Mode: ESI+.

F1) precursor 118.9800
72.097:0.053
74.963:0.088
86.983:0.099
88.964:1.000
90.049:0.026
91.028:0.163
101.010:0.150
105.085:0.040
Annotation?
Likely inorganic or metal-containing ion. Estimated probability 0.80. RT = 65 s

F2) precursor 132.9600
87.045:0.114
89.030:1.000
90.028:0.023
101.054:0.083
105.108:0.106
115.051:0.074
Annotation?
Likely inorganic or metal-containing ion. This scan alone may not settle the call. Estimated probability 0.78. RT = 66 s

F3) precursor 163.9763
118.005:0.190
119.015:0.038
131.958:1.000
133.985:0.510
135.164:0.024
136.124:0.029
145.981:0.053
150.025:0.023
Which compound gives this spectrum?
Likely inorganic or metal-containing ion. This scan alone may not settle the call. Estimated probability 0.77. RT = 66 s

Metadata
Source: Homo sapiens
Acquired on: LTQ Orbitrap Velos (Thermo Scientific)
Run details: material: maternal plasma
Data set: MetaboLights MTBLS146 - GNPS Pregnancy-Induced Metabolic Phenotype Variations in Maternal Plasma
Tags: Homo sapiens
